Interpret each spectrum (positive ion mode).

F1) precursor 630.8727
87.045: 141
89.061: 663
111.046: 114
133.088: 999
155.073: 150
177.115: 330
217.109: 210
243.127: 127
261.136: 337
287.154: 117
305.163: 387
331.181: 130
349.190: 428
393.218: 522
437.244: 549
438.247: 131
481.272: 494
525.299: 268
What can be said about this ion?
Fragments with one fitting formula: 89.061 C4H9O2+, 87.045 C4H7O2+. Commonly read as 89.061 (polyethylene glycol unit), though other structures fit. No confident formula. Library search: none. RT = 3.8 min

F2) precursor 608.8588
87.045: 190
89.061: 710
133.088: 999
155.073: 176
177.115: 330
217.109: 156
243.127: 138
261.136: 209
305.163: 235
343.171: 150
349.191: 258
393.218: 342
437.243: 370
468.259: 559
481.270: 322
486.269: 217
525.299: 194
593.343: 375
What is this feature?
Fragments with one fitting formula: 89.061 C4H9O2+, 87.045 C4H7O2+. Commonly read as 89.061 (polyethylene glycol unit), though other structures fit. No confident formula. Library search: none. RT = 3.8 min

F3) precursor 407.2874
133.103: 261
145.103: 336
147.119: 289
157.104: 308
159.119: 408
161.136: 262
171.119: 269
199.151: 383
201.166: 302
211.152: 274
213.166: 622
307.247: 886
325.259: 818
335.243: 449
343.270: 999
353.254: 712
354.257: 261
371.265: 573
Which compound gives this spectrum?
Losses from the precursor: 2 H2O to 371.265, 3 H2O to 353.254, CH2O2 + H2O to 343.270. No confident formula. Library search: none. RT = 4.3 min

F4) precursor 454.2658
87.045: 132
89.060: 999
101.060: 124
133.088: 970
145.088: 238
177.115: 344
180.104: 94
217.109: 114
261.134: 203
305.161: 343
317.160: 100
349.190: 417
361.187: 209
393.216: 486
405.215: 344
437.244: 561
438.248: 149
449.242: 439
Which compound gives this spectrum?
Fragments with one fitting formula: 89.060 C4H9O2+, 87.045 C4H7O2+. Commonly read as 89.060 (polyethylene glycol unit), though other structures fit. No confident formula. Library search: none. RT = 3.7 min

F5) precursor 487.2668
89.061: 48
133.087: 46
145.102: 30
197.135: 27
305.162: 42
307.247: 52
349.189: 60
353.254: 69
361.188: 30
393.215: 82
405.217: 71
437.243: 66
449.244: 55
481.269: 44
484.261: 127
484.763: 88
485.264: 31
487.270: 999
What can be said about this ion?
Fragments with one fitting formula: 145.102 C11H13+, 89.061 C4H9O2+. Commonly read as 89.061 (polyethylene glycol unit), though other structures fit. No confident formula. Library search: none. RT = 3.7 min

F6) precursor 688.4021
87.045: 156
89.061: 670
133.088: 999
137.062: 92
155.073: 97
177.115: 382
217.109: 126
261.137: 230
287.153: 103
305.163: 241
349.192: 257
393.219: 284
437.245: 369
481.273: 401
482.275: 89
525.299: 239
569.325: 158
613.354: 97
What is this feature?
Fragments with one fitting formula: 89.061 C4H9O2+, 87.045 C4H7O2+. Commonly read as 89.061 (polyethylene glycol unit), though other structures fit. No confident formula. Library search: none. RT = 4.0 min

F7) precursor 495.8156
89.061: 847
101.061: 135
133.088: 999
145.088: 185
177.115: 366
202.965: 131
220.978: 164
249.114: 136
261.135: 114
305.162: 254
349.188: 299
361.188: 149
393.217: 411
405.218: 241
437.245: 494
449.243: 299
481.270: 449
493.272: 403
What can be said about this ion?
Fragments with one fitting formula: 101.061 C5H9O2+, 89.061 C4H9O2+. Commonly read as 89.061 (polyethylene glycol unit), though other structures fit. No confident formula. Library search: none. RT = 3.8 min

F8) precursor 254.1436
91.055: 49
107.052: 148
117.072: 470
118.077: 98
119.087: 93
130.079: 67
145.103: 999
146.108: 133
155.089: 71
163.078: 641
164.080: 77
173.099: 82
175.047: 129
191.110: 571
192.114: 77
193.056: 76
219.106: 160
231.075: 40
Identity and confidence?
Losses from the precursor: H2O + NH3 to 219.106. Ranked ion formulas (unconfirmed): C10H24NO4S+ 0.12. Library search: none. RT = 4.0 min

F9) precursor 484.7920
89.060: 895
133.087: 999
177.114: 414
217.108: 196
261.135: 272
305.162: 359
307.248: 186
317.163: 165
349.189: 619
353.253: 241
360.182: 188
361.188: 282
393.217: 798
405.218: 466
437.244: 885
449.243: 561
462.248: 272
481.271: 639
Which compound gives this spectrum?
Fragments with one fitting formula: 89.060 C4H9O2+. Commonly read as 89.060 (polyethylene glycol unit), though other structures fit. No confident formula. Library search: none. RT = 3.7 min

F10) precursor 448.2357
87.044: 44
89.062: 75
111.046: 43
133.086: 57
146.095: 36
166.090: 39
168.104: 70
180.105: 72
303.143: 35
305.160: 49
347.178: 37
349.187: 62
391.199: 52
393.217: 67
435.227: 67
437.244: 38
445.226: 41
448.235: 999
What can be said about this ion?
Fragments with one fitting formula: 87.044 C4H7O2+. No confident formula. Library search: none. RT = 3.7 min

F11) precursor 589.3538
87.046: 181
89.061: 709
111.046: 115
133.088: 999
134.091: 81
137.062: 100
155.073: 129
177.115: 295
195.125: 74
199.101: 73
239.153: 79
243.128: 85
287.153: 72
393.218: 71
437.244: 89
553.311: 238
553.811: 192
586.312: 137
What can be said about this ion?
Fragments with one fitting formula: 89.061 C4H9O2+. Commonly read as 89.061 (polyethylene glycol unit), though other structures fit. No confident formula. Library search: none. RT = 3.8 min

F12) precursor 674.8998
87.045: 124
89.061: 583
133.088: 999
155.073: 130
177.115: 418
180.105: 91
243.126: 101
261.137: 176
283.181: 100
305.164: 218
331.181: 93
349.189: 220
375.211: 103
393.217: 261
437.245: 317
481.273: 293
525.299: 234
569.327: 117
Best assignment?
Fragments with one fitting formula: 89.061 C4H9O2+. Commonly read as 89.061 (polyethylene glycol unit), though other structures fit. No confident formula. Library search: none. RT = 3.9 min

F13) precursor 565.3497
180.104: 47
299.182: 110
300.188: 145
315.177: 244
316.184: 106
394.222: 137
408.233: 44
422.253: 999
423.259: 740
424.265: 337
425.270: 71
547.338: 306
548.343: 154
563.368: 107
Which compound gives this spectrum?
Losses from the precursor: H2O to 547.338. No confident formula. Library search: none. RT = 4.3 min

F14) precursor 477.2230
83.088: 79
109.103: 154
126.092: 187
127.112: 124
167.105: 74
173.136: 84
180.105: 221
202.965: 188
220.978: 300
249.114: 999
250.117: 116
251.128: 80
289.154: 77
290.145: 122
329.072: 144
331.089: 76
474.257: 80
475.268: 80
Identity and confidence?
Fragments with one fitting formula: 127.112 C8H15O+. No confident formula. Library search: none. RT = 4.3 min

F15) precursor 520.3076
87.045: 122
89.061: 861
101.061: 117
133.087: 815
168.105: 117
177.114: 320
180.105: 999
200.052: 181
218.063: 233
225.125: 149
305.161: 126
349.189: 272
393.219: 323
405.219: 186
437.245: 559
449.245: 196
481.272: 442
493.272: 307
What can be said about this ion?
Fragments with one fitting formula: 101.061 C5H9O2+, 87.045 C4H7O2+. No confident formula. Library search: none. RT = 3.8 min

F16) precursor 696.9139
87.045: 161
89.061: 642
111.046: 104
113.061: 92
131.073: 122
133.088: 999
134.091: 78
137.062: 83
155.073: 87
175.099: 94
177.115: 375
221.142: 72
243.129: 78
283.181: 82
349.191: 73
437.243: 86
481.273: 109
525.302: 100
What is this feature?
Fragments with one fitting formula: 113.061 C6H9O2+, 89.061 C4H9O2+, 87.045 C4H7O2+. Commonly read as 89.061 (polyethylene glycol unit), though other structures fit. No confident formula. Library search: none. RT = 4.0 min

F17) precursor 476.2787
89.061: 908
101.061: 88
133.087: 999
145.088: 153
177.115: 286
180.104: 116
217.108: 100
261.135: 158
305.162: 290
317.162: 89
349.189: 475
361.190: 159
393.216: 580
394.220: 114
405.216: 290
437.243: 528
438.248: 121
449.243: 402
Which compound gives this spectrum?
Fragments with one fitting formula: 89.061 C4H9O2+. Commonly read as 89.061 (polyethylene glycol unit), though other structures fit. No confident formula. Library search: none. RT = 3.7 min

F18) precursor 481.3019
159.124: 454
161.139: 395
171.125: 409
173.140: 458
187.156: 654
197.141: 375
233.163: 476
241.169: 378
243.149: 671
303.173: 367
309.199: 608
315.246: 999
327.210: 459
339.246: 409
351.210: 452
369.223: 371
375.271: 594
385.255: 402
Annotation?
Fragments with one fitting formula: 161.139 C6H17N4O+. No confident formula. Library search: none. RT = 4.1 min

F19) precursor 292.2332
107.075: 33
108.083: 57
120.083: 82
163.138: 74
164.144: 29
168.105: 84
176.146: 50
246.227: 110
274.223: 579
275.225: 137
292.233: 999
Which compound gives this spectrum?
Losses from the precursor: H2O to 274.223, CH2O2 to 246.227. No confident formula. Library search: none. RT = 4.2 min

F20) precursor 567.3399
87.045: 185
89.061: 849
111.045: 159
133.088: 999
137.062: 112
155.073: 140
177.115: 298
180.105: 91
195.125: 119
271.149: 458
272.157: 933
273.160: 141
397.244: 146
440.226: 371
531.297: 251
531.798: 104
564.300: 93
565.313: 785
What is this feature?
Fragments with one fitting formula: 111.045 C6H7O2+, 89.061 C4H9O2+, 87.045 C4H7O2+. Commonly read as 89.061 (polyethylene glycol unit), though other structures fit. No confident formula. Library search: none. RT = 3.8 min

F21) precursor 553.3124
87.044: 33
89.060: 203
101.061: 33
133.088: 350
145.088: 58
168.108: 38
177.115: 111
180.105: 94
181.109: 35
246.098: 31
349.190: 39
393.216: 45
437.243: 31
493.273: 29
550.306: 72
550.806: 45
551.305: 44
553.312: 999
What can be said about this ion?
Fragments with one fitting formula: 101.061 C5H9O2+, 89.060 C4H9O2+, 87.044 C4H7O2+. Commonly read as 89.060 (polyethylene glycol unit), though other structures fit. No confident formula. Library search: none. RT = 3.9 min

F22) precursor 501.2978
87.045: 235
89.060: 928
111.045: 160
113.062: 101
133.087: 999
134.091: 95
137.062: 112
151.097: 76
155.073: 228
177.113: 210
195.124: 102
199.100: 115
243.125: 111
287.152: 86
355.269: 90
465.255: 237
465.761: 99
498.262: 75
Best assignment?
Fragments with one fitting formula: 111.045 C6H7O2+, 89.060 C4H9O2+, 87.045 C4H7O2+. Commonly read as 89.060 (polyethylene glycol unit), though other structures fit. No confident formula. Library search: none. RT = 3.6 min

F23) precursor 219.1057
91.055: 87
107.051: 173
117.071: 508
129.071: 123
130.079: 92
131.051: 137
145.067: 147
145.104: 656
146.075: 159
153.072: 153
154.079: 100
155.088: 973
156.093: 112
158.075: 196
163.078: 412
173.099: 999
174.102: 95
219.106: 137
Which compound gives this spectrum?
Losses from the precursor: CH2O2 to 173.099. Ranked ion formulas (unconfirmed): C10H19O3S+ 0.83. If right, neutral C10H18O3S, [M+H]+. Under C10H19O3S+: main product ions: 173.099 C9H17OS+, 163.078 C7H15O2S+, 155.088 C9H15S+, 153.072 C9H13S+, 145.104 C8H17S+, 145.067 C7H13OS+, 91.055 C7H7+. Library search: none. RT = 4.0 min

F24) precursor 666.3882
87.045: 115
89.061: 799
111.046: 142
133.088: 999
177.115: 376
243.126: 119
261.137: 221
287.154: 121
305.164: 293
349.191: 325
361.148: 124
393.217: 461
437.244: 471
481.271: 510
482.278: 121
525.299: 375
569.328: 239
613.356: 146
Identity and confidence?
Fragments with one fitting formula: 89.061 C4H9O2+, 87.045 C4H7O2+. Commonly read as 89.061 (polyethylene glycol unit), though other structures fit. No confident formula. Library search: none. RT = 3.9 min

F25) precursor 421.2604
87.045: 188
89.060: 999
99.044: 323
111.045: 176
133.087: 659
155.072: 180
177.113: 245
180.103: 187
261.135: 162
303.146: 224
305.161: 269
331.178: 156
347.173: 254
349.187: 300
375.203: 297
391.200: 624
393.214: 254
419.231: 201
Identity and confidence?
Fragments with one fitting formula: 89.060 C4H9O2+. Commonly read as 89.060 (polyethylene glycol unit), though other structures fit. No confident formula. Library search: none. RT = 3.6 min

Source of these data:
Sample origin: Homo sapiens
Mass spectrometer: maXis
Preparation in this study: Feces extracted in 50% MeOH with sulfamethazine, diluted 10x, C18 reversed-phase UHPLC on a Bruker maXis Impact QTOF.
Sample: material: feces; treatment: no buffer; method: C18 RP-UHPLC, Bruker maXis Impact; extract: 50% methanol; clinical group: HIV infection with opioid and methamphetamine addiction
Title: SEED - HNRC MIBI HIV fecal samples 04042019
